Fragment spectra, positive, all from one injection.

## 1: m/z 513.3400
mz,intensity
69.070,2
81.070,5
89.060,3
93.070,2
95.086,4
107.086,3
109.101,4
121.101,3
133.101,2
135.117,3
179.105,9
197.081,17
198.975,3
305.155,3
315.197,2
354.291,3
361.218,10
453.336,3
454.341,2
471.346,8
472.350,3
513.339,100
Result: Small ions: 135.117 C10H15+, 133.101 C10H13+, 121.101 C9H13+, 109.101 C8H13+, 107.086 C8H11+, 95.086 C7H11+, 93.070 C7H9+, 89.060 C4H9O2+, 81.070 C6H9+, 69.070 C5H9+. Commonly read as 89.060 (polyethylene glycol unit), though other structures fit. Observed at 337 s.

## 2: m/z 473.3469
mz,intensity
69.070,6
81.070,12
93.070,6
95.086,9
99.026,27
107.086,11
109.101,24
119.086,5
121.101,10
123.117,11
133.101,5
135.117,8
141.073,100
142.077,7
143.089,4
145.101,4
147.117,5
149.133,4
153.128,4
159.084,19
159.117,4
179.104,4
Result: Small ions: 147.117 C11H15+, 135.117 C10H15+, 133.101 C10H13+, 123.117 C9H15+, 121.101 C9H13+, 109.101 C8H13+, 107.086 C8H11+, 95.086 C7H11+, 93.070 C7H9+, 81.070 C6H9+, 69.070 C5H9+. Observed at 337 s.

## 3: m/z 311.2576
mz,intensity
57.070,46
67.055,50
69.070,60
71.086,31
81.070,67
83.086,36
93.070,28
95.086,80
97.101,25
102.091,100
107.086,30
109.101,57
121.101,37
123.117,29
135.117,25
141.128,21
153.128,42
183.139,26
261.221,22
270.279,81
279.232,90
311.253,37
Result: Ion formula C19H35O3+; adduct and structure open. Confidence 1.00. Observed at 338 s.
Peak assignments: 57.070 C4H9+; 67.055 C5H7+; 69.070 C5H9+; 71.086 C5H11+; 81.070 C6H9+; 83.086 C6H11+; 93.070 C7H9+; 95.086 C7H11+; 97.101 C7H13+; 107.086 C8H11+; 109.101 C8H13+; 121.101 C9H13+; 123.117 C9H15+; 135.117 C10H15+; 141.128 C9H17O+; 153.128 C10H17O+; 183.139 C11H19O2+; 261.221 C18H29O+ (loss of CH6O2); 279.232 C18H31O2+ (loss of CH4O)

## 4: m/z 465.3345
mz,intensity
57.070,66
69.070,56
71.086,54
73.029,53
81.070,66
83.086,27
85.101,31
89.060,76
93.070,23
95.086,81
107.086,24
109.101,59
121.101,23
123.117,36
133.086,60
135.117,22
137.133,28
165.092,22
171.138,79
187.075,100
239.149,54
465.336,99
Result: Best ion formula, uncertain: C29H46NaO3+. This ion alone may not settle the call. Confidence 0.82. Observed at 338 s.
Peak assignments: 57.070 C4H9+; 69.070 C5H9+; 71.086 C5H11+; 73.029 C3H5O2+; 81.070 C6H9+; 83.086 C6H11+; 85.101 C6H13+; 93.070 C7H9+; 95.086 C7H11+; 107.086 C8H11+; 109.101 C8H13+; 121.101 C9H13+; 123.117 C9H15+; 135.117 C10H15+; 137.133 C10H17+; 165.092 C10H13O2+; 171.138 C10H19O2+; 187.075 C12H11O2+; 465.336 C29H46NaO3+ (precursor)

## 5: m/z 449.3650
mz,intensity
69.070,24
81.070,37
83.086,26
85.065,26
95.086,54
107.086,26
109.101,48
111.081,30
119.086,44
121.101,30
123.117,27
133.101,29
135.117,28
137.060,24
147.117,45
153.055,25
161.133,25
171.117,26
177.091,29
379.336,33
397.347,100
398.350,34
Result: Best ion formula, uncertain: C28H49O4+. This ion alone may not settle the call. Confidence 0.73. Observed at 338 s.
Peak assignments: 69.070 C5H9+; 81.070 C6H9+; 83.086 C6H11+; 85.065 C5H9O+; 95.086 C7H11+; 107.086 C8H11+; 109.101 C8H13+; 111.081 C7H11O+; 119.086 C9H11+; 121.101 C9H13+; 123.117 C9H15+; 133.101 C10H13+; 135.117 C10H15+; 137.060 C8H9O2+; 147.117 C11H15+; 153.055 C8H9O3+; 161.133 C12H17+; 171.117 C13H15+; 177.091 C11H13O2+

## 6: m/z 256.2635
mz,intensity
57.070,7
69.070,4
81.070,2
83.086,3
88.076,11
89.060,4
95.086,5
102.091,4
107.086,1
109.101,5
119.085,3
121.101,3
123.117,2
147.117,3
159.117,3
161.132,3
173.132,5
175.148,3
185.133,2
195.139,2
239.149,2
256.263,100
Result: [M+H]+ of C16H33NO; a weak lead is Palmitamide, CCCCCCCCCCCCCCCC(N)=O or something close to it. Confidence 0.57. Observed at 338 s.
Ranked candidates for C16H33NO [M+H]+: Palmitamide, CCCCCCCCCCCCCCCC(N)=O 0.57; not listed 0.43
Peak assignments: 57.070 C4H9+; 69.070 C5H9+; 81.070 C6H9+; 83.086 C6H11+; 88.076 C4H10NO+; 95.086 C7H11+; 102.091 C5H12NO+; 107.086 C8H11+; 109.101 C8H13+; 121.101 C9H13+; 123.117 C9H15+; 256.263 C16H34NO+ (precursor)

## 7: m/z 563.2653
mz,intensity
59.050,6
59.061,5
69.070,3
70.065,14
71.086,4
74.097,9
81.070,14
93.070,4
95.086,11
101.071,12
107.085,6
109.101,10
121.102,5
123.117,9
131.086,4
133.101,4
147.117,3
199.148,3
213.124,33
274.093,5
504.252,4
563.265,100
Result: Small ions: 147.117 C11H15+, 133.101 C10H13+, 131.086 C10H11+, 123.117 C9H15+, 121.102 C9H13+, 109.101 C8H13+, 107.085 C8H11+, 101.071 C4H9N2O+, 95.086 C7H11+, 93.070 C7H9+, 81.070 C6H9+, 74.097 C4H12N+, 71.086 C5H11+, 70.065 C4H8N+, 69.070 C5H9+, 59.061 C2H7N2+, 59.050 C3H7O+. Commonly read as 70.065 (proline immonium), though other structures fit. Ranked ion formulas (unconfirmed): C21H43N2O15+ 0.11. Observed at 339 s.

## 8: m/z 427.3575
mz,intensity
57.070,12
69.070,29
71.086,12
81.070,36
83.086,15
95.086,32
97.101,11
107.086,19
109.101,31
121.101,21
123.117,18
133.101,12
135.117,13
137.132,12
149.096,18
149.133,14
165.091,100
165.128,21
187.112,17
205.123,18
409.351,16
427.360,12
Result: Best ion formula, uncertain: C29H47O2+. Confidence 0.72. Observed at 339 s.
Ranked candidates for C29H46O2 [M+H]+: CC(C)=CCCC(C)=CCCC(C)CCCC1(C)CCc2c(C)c(O)c(C)c(C)c2O1 0.44; not listed 0.56
Peak assignments: 57.070 C4H9+; 69.070 C5H9+; 71.086 C5H11+; 81.070 C6H9+; 83.086 C6H11+; 95.086 C7H11+; 97.101 C7H13+; 107.086 C8H11+; 109.101 C8H13+; 121.101 C9H13+; 123.117 C9H15+; 133.101 C10H13+; 135.117 C10H15+; 137.132 C10H17+; 149.096 C10H13O+; 149.133 C11H17+; 165.091 C10H13O2+; 165.128 C11H17O+; 187.112 C13H15O+; 205.123 C13H17O2+; 427.360 C29H47O2+ (precursor)

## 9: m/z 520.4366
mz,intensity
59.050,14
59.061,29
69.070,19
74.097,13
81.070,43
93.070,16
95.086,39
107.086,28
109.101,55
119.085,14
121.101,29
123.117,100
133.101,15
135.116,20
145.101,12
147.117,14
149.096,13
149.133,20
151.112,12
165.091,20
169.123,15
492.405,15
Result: C32H58NO4+; most likely C32H54O4 as [M+NH4]+. No structure assigned. Confidence 0.73. Observed at 339 s.
Peak assignments: 59.050 C3H7O+; 69.070 C5H9+; 81.070 C6H9+; 93.070 C7H9+; 95.086 C7H11+; 107.086 C8H11+; 109.101 C8H13+; 119.085 C9H11+; 121.101 C9H13+; 123.117 C9H15+; 133.101 C10H13+; 135.116 C10H15+; 145.101 C11H13+; 147.117 C11H15+; 149.096 C10H13O+; 149.133 C11H17+; 151.112 C10H15O+; 165.091 C10H13O2+; 169.123 C10H17O2+; 492.405 C30H54NO4+ (loss of C2H4)

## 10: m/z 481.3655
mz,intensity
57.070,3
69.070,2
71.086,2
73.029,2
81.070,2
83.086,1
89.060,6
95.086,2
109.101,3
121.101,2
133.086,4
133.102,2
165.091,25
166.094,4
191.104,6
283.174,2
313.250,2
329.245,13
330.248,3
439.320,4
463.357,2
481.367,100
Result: C30H50NaO3+; most likely C30H50O3 as [M+Na]+. No structure assigned. Confidence 0.71. Observed at 339 s.
Peak assignments: 57.070 C4H9+; 69.070 C5H9+; 71.086 C5H11+; 73.029 C3H5O2+; 81.070 C6H9+; 83.086 C6H11+; 95.086 C7H11+; 109.101 C8H13+; 121.101 C9H13+; 133.102 C10H13+; 165.091 C10H13O2+; 191.104 C10H16NaO2+; 313.250 C20H34NaO+; 329.245 C20H34NaO2+; 439.320 C27H44NaO3+ (loss of C3H6); 463.357 C30H48NaO2+ (loss of H2O); 481.367 C30H50NaO3+ (precursor)

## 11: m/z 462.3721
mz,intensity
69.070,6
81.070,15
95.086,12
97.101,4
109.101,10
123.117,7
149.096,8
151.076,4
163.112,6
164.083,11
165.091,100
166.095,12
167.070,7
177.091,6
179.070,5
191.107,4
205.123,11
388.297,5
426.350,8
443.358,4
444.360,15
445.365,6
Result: Losses from the precursor: H2O to 444.360. Ranked ion formulas (unconfirmed): C25H53NO4P+ 0.88. Top candidate: [M+H]+ of C25H52NO4P. Assuming C25H53NO4P+: fragment formulas: 444.360 C25H51NO3P+, 388.297 C21H43NO3P+, 163.112 C11H15O+, 149.096 C10H13O+, 123.117 C9H15+, 109.101 C8H13+, 97.101 C7H13+, 95.086 C7H11+, 81.070 C6H9+, 69.070 C5H9+. Observed at 339 s.

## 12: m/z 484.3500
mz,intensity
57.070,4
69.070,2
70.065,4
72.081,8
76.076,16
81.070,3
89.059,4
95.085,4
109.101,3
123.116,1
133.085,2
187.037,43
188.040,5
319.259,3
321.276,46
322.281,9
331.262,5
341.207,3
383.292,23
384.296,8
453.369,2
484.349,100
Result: Small ions: 109.101 C8H13+, 95.085 C7H11+, 89.059 C4H9O2+, 81.070 C6H9+, 76.076 C3H10NO+, 72.081 C4H10N+, 70.065 C4H8N+, 57.070 C4H9+. Observed at 340 s.

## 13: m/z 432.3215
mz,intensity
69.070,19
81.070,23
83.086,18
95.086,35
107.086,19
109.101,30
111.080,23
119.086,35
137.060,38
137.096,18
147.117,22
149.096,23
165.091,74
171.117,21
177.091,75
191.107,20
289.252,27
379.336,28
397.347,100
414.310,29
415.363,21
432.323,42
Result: Losses from the precursor: H2O to 414.310. Small ions: 171.117 C13H15+, 147.117 C11H15+, 119.086 C9H11+, 109.101 C8H13+, 107.086 C8H11+, 95.086 C7H11+, 83.086 C6H11+, 81.070 C6H9+, 69.070 C5H9+. Observed at 340 s.

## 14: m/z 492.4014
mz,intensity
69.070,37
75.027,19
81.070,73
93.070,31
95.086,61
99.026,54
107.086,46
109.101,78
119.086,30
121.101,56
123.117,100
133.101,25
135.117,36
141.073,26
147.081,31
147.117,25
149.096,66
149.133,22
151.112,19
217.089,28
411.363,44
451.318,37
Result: Small ions: 149.133 C11H17+, 147.117 C11H15+, 135.117 C10H15+, 133.101 C10H13+, 123.117 C9H15+, 121.101 C9H13+, 119.086 C9H11+, 109.101 C8H13+, 107.086 C8H11+, 95.086 C7H11+, 93.070 C7H9+, 81.070 C6H9+, 69.070 C5H9+. Observed at 340 s.

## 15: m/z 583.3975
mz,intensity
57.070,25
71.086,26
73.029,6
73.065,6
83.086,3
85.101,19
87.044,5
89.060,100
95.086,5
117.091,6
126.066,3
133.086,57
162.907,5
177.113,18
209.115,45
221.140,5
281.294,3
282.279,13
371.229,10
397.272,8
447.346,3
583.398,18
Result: Best ion formula, uncertain: C34H56NaO6+. Confidence 0.68. Observed at 341 s.
Ranked candidates for C34H56O6 [M+Na]+: CC(CCC(=O)O)C1CCC2C3C(OC4CCCCO4)CC4CC(OC5CCCCO5)CCC4(C)C3CCC12C 0.08; CC(CCC(=O)O)C1CCC2C3CCC4CC(OC5CCCCO5)(OC5CCCCO5)CCC4(C)C3CCC12C 0.05; CC(CCC(=O)O)C1CCC2C3CCC4CC(OC5CCCCO5)CCC4(C)C3CC(OC3CCCCO3)C12C 0.03; not listed 0.84
Peak assignments: 57.070 C4H9+; 71.086 C5H11+; 73.029 C3H5O2+; 73.065 C4H9O+; 85.101 C6H13+; 87.044 C4H7O2+; 95.086 C7H11+; 117.091 C6H13O2+; 209.115 C10H18NaO3+; 583.398 C34H56NaO6+ (precursor)

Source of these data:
Sample origin: Rattus norvegicus
Instrument: Q Exactive
Study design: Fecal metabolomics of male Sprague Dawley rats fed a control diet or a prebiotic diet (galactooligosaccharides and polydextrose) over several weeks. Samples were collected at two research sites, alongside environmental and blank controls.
Material: feces
Data set: ONR RatStudy
